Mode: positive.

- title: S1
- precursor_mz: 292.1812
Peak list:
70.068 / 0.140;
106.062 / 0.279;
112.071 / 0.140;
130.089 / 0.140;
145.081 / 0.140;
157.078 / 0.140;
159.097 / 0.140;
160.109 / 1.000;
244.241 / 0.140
Ion formula probably C19H22N3+. Much of the strong signal is not assigned to this ion. The spectrum may be mixed. tR 114 s.

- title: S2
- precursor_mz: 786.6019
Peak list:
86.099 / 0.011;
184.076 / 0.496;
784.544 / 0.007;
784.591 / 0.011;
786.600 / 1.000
Ion formula probably C44H85NO8P+. Likely class: Glycerophospholipids. tR 114 s.
Annotated peaks: 184.076 = C12H10NO+ | 786.600 = precursor

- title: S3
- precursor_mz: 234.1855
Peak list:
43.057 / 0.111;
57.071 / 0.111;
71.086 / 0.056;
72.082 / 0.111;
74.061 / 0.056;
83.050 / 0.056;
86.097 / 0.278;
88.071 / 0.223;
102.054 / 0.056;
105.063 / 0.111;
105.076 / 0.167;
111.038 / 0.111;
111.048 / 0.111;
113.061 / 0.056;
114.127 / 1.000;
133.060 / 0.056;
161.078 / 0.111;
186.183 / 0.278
Precursor loses CH4S to 186.183. By mass alone: 114.127 C7H16N+, 86.097 C5H12N+, 83.050 C5H7O+, 72.082 C4H10N+, 71.086 C5H11+, 57.071 C4H9+. Often a marker: 86.097 (leucine or isoleucine immonium); isomers are possible. Tentative formulas, best first: C15H24NO+ 0.28. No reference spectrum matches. tR 115 s.

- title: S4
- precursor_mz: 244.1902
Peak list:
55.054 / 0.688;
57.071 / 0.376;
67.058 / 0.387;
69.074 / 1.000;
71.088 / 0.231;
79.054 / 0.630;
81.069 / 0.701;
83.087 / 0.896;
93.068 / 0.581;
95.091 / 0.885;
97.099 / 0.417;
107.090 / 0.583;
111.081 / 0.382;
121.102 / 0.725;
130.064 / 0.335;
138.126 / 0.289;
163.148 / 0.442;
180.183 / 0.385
Likely formula C13H25NO3 ([M+H]+, ion C13H26NO3+). Much of the strong signal is not assigned to this ion. tR 115 s.

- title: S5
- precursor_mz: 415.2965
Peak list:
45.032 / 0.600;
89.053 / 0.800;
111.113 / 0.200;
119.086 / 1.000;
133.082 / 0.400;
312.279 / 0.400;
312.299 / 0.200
By mass alone: 119.086 C9H11+, 45.032 C2H5O+. Formula: undetermined. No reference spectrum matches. The spectrum may be mixed. tR 116 s.

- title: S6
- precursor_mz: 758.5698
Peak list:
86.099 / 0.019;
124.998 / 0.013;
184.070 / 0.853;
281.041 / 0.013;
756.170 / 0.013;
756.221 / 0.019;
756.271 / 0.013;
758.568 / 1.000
The ion is C42H81NO8P+. A better scan would help confirm this. tR 117 s.

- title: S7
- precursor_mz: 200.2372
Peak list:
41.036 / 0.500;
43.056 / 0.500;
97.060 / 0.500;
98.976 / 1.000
Ion formula probably C13H30N+. Much of the strong signal is not assigned to this ion. The spectrum may be mixed. tR 117 s.

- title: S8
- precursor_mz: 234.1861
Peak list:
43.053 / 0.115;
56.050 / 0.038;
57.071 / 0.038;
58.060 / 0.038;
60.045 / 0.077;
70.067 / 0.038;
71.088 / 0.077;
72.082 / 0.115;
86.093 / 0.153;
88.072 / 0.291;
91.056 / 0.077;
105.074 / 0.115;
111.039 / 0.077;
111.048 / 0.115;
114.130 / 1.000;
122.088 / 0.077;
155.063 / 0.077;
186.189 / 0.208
By mass alone: 72.082 C4H10N+, 60.045 C2H6NO+, 43.053 C3H7+. Formula: undetermined. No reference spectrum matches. tR 117 s.

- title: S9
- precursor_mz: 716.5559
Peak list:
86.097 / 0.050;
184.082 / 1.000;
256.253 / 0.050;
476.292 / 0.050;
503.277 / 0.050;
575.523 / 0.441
The ion is C40H79NO7P+. A better scan would help confirm this. tR 117 s.

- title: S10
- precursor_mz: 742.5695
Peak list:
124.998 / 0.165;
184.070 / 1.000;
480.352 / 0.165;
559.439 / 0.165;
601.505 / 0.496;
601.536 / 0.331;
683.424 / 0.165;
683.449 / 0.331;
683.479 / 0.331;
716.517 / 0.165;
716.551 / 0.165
Ion formula probably C42H81NO7P+. A better scan would help confirm this. tR 117 s.

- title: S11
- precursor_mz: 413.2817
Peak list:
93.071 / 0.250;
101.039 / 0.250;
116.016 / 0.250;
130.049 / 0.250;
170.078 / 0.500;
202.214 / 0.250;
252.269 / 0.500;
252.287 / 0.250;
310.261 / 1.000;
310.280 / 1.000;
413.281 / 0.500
By mass alone: 101.039 C8H5+, 93.071 C7H9+. Formula: undetermined. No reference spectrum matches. tR 118 s.

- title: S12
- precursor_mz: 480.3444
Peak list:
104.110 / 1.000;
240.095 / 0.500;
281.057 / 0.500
Ion formula probably C24H51NO6P+. tR 118 s.

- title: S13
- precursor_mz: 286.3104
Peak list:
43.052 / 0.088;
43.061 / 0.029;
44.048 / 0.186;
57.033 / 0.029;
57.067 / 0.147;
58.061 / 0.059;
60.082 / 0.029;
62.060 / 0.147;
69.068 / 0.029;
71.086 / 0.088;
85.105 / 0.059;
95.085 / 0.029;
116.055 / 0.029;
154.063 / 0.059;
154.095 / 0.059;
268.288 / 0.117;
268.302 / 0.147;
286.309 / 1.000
Likely formula C18H39NO ([M+H]+, ion C18H40NO+). tR 119 s.

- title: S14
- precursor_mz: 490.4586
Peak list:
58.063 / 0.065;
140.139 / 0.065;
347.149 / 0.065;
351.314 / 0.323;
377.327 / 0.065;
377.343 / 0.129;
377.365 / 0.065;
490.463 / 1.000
Tentative formulas, best first: C32H60NO2+ 0.55. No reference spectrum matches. tR 119 s.

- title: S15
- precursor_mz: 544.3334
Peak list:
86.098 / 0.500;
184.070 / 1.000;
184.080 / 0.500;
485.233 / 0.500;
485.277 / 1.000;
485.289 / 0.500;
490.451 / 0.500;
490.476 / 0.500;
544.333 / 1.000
Ion formula probably C26H52NNaO7P+. A better scan would help confirm this. tR 119 s.

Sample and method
Source: Homo sapiens
Instrument: ABI Sciex 6600 TripleTOF
Study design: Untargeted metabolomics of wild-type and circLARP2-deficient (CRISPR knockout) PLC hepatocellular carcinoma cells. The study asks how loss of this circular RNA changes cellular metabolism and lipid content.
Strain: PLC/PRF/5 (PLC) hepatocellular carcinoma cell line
Genotype: wild type
Material: Cultured cells
Run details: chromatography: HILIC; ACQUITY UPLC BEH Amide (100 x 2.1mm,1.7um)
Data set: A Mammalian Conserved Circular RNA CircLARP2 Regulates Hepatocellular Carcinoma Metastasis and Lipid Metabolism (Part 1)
